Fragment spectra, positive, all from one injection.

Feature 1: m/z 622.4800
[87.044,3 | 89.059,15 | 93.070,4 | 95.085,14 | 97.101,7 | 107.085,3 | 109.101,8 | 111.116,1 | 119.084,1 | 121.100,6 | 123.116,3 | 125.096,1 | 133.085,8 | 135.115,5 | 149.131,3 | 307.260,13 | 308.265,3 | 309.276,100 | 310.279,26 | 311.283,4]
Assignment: By mass alone: 121.100 C9H13+, 109.101 C8H13+, 97.101 C7H13+, 95.085 C7H11+, 89.059 C4H9O2+. Commonly read as 89.059 (polyethylene glycol unit), though other structures fit. Candidate ion formulas, none certain: C40H64NO4+ (score 0.28, explains 84%). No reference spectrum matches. Eluted at 18.4 min.

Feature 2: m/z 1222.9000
[89.060,3 | 91.054,2 | 92.037,2 | 93.069,3 | 95.085,16 (C7H11+) | 97.101,3 | 98.999,2 | 99.044,2 | 107.085,3 | 109.101,12 (C8H13+) | 119.085,2 | 121.101,2 | 123.116,2 | 135.115,4 | 174.113,2 | 307.259,13 | 308.261,2 | 309.276,100 (C20H37O2+) | 310.279,13 | 1207.421,2]
Assignment: C66H128NO18+; most likely C33H62O9 as [2M+NH4]+. No structure assigned. Another ion of the same compound would help confirm this. Confidence 0.84. Eluted at 18.4 min.

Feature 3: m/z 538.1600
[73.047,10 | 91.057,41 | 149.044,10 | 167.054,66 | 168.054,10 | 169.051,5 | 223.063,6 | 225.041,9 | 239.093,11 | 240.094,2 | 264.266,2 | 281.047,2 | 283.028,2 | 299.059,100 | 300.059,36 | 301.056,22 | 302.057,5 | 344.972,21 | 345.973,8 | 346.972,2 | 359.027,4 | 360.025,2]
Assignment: Likely siloxane background ion. Confidence 0.95. Eluted at 18.4 min.

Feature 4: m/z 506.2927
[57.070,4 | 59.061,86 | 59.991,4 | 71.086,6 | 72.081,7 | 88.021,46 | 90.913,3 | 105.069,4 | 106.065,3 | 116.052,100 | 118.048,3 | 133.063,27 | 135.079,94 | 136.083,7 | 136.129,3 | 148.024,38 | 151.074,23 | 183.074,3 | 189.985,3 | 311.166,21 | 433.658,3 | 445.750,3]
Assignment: By mass alone: 135.079 C9H11O+, 72.081 C4H10N+, 71.086 C5H11+, 59.061 C2H7N2+. No confident formula. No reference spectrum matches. Eluted at 18.4 min.

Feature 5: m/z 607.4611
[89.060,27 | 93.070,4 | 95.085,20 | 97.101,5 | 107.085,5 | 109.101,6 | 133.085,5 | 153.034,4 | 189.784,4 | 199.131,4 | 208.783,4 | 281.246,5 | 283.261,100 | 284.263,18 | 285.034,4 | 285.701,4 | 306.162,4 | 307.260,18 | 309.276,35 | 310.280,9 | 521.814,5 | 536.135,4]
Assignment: By mass alone: 133.085 C6H13O3+, 109.101 C8H13+, 95.085 C7H11+, 89.060 C4H9O2+. Commonly read as 89.060 (polyethylene glycol unit), though other structures fit. No confident formula. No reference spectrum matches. Eluted at 18.4 min.

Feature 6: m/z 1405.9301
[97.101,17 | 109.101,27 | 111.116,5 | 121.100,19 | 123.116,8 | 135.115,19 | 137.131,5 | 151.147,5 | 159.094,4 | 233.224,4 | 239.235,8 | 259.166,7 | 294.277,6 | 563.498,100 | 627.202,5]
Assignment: By mass alone: 151.147 C11H19+, 123.116 C9H15+, 121.100 C9H13+, 111.116 C8H15+, 109.101 C8H13+, 97.101 C7H13+. No confident formula. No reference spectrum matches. Eluted at 18.4 min.

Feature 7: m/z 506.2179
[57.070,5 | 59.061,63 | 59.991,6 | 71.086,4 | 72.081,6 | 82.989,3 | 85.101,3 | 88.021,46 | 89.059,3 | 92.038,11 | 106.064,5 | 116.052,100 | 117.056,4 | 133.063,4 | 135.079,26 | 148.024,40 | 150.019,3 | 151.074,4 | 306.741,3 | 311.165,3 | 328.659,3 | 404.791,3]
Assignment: By mass alone: 72.081 C4H10N+, 59.061 C2H7N2+, 57.070 C4H9+. No confident formula. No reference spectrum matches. Eluted at 18.4 min.

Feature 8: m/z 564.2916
[52.069,2 | 56.077,2 | 67.966,2 | 83.049,2 | 111.043,2 | 119.085,100 (C9H11+) | 120.088,11 | 129.054,4 | 133.064,20 (C9H9O+) | 166.884,2 | 190.907,2 | 450.724,2 | 474.162,2 | 517.953,2]
Assignment: Best ion formula, uncertain: C33H42NO7+. Confidence 0.60. Eluted at 18.5 min.

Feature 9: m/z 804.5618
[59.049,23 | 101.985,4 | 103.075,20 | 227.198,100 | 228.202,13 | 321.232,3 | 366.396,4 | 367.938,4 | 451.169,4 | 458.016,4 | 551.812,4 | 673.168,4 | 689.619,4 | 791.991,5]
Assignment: By mass alone: 103.075 C5H11O2+, 59.049 C3H7O+. No confident formula. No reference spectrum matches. Eluted at 18.5 min.

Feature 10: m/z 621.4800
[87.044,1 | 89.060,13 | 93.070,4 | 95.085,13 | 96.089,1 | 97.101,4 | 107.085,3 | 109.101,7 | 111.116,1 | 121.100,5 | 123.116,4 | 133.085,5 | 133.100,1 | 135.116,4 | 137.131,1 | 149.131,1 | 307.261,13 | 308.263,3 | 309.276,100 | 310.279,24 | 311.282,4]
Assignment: By mass alone: 133.085 C6H13O3+, 109.101 C8H13+, 95.085 C7H11+, 89.060 C4H9O2+. Candidate ion formulas, none certain: C34H70O7P+ (score 0.49, explains 81%); C36H65N2O6+ (score 0.14, explains 81%). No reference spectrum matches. Eluted at 18.5 min.

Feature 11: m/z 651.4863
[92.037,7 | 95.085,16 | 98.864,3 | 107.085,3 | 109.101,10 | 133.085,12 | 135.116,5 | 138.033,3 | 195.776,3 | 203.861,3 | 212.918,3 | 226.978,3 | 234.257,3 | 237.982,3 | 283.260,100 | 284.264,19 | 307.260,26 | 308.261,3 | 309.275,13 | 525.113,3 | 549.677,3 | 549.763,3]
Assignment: By mass alone: 135.116 C10H15+, 109.101 C8H13+, 95.085 C7H11+. No confident formula. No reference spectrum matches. Eluted at 18.5 min.

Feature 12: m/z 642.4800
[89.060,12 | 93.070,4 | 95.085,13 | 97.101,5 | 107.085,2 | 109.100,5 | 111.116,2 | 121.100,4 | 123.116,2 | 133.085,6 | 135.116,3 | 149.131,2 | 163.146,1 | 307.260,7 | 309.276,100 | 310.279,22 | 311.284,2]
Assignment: By mass alone: 97.101 C7H13+, 95.085 C7H11+, 89.060 C4H9O2+. Candidate ion formulas, none certain: C36H69NO6P+ (score 0.39, explains 87%). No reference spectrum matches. Eluted at 18.5 min.

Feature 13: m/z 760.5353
[57.070,2 | 59.049,23 (C3H7O+) | 89.060,3 | 95.085,2 | 103.075,20 (C5H11O2+) | 154.024,3 | 227.176,4 | 227.199,100 (C14H27O2+) | 228.202,18]
Assignment: Tentatively CCCCCCCCCCCC(=O)OCCOCCOCCOCCOCCOCCOCCOCCOCCOCCOCCOCCOC or a related isomer (C37H74O14, [M+NH4]+). Class: Fatty Acyls. Confidence 0.52. Eluted at 18.6 min.
Chance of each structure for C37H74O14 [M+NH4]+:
CCCCCCCCCCCC(=O)OCCOCCOCCOCCOCCOCCOCCOCCOCCOCCOCCOCCOC, p=0.40
something else, p=0.60

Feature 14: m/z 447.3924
[53.003,2 | 57.070,100 (C4H9+) | 58.074,4 | 64.979,2 | 71.086,95 (C5H11+) | 72.089,6 | 82.989,86 (H4O3P+) | 85.101,62 (C6H13+) | 86.105,3 | 99.116,3 | 100.999,2]
Assignment: C26H56O3P+; most likely C26H55O3P as [M+H]+. No structure assigned. Confidence 0.88. Eluted at 18.6 min.
Chance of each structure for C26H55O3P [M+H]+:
ditridecyl hydrogen phosphite, CCCCCCCCCCCCCOP(O)OCCCCCCCCCCCCC, p=0.30
bis(11-methyldodecyl) hydrogen phosphite, CC(C)CCCCCCCCCCOP(O)OCCCCCCCCCCC(C)C, p=0.07
octyl bis(3,5,5-trimethylhexyl) phosphite, CCCCCCCCOP(OCCC(C)CC(C)(C)C)OCCC(C)CC(C)(C)C, p=0.04
decyl dioctyl phosphite, CCCCCCCCCCOP(OCCCCCCCC)OCCCCCCCC, p=0.04
CC(C)CCCCCCCOP(OCCCCCC(C)C)OCCCCCC(C)C (in silico), p=0.03
something else, p=0.52

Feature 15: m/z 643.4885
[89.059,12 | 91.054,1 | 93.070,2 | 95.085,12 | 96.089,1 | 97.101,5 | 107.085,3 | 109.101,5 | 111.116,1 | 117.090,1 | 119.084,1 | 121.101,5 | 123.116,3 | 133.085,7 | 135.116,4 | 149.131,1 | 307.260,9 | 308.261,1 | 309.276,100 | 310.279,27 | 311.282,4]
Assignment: Candidate ion formulas, none certain: C40H67O6+ (score 0.70, explains 79%). The first would be C40H66O6 as [M+H]+. If C40H67O6+: fragment formulas: 309.276 C20H37O2+, 307.260 C20H35O2+, 135.116 C10H15+, 121.101 C9H13+, 109.101 C8H13+, 97.101 C7H13+, 95.085 C7H11+. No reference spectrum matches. Eluted at 18.6 min.

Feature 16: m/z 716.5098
[55.965,1 | 57.070,7 (C4H9+) | 59.049,25 (C3H7O+) | 67.054,2 | 69.070,2 | 71.086,8 (C5H11+) | 81.070,5 (C6H9+) | 83.085,5 (C6H11+) | 85.101,2 | 89.060,5 (C4H9O2+) | 95.085,8 (C7H11+) | 97.101,3 | 103.075,16 (C5H11O2+) | 109.100,3 | 110.031,1 | 121.100,1 | 123.116,1 | 147.100,2 | 227.198,100 (C14H27O2+) | 228.202,16 | 229.179,1 | 229.203,2]
Assignment: Tentatively CCCCCCCCCCCC(=O)OCCOCCOCCOCCOCCOCCOCCOCCOCCOCCOCCOC or a related isomer (C35H70O13, [M+NH4]+). Confidence 0.52. Eluted at 18.6 min.
Chance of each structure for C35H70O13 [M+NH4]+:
CCCCCCCCCCCC(=O)OCCOCCOCCOCCOCCOCCOCCOCCOCCOCCOCCOC, p=0.37
something else, p=0.63

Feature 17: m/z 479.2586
[57.070,13 (C4H9+) | 68.058,2 | 71.086,7 (C5H11+) | 82.060,3 | 82.989,6 | 85.101,4 (C6H13+) | 92.038,12 | 105.126,3 | 156.053,100 | 157.061,29 (C9H10NaO+) | 181.165,3 | 183.080,5 | 184.088,7 | 189.050,13 (C9H10NaO3+) | 205.027,12 | 206.035,4 | 317.154,4 | 318.158,12 | 350.149,4 | 367.132,4 | 477.314,3]
Assignment: Best ion formula, uncertain: C25H44NaO3S2+. Confidence 0.65. Eluted at 18.8 min.

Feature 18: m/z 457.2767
[69.070,6 (C5H9+) | 71.086,1 | 87.026,1 | 105.069,4 (C8H9+) | 121.064,1 | 133.064,20 (C9H9O+) | 134.072,11 (C9H10O+•) | 135.079,100 (C9H11O+) | 136.083,13 | 143.088,6 (C8H15S+) | 151.074,16 (C9H11O2+) | 165.036,35 (C9H9OS+) | 166.039,5 | 167.051,13 (C9H11OS+) | 179.051,15 (C10H11OS+) | 180.053,1 | 183.046,2 | 277.160,23 (C17H25OS+) | 278.164,5 | 295.170,10 (C17H27O2S+) | 296.173,1]
Assignment: C25H45O3S2+; most likely C25H44O3S2 as [M+H]+. No structure assigned. Confidence 0.82. Eluted at 18.8 min.

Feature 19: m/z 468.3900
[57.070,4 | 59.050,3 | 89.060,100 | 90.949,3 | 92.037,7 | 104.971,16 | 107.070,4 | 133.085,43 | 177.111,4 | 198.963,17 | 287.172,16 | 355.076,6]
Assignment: By mass alone: 133.085 C6H13O3+, 89.060 C4H9O2+. Commonly read as 133.085 (polyethylene glycol unit), 89.060 (polyethylene glycol unit), though other structures fit. No confident formula. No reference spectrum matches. Eluted at 18.8 min.

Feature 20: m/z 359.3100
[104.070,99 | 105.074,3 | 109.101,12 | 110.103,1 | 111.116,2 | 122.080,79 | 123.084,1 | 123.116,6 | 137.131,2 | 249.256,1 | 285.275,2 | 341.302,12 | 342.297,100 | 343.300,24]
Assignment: By mass alone: 123.116 C9H15+, 122.080 C4H12NO3+, 109.101 C8H13+, 104.070 C4H10NO2+. No confident formula. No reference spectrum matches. Eluted at 18.8 min.

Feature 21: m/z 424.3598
[89.060,100 | 90.063,2 | 101.059,15 (C5H9O2+) | 107.070,2 | 129.991,2 | 133.085,33 | 177.990,3 | 179.078,2 | 318.966,2]
Assignment: Best ion formula, uncertain: C22H50NO6+. This spectrum alone may not be enough to confirm it. Confidence 0.63. Eluted at 18.9 min.
Chance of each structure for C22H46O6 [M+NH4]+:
Laureth-5, CCCCCCCCCCCCOCCOCCOCCOCCOCCO, p=0.41
something else, p=0.59

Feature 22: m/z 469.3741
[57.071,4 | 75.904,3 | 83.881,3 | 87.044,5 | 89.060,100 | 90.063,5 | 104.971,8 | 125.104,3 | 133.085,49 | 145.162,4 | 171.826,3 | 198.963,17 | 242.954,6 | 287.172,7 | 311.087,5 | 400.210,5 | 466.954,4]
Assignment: Ion formula C26H55NaO3P+; adduct and structure open. Another ion of the same compound would help confirm this. Eluted at 18.9 min.

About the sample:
Source: Theonella swinhoei
MS platform: Q Exactive
Sample metadata: strain: yellow chemotype
Dataset: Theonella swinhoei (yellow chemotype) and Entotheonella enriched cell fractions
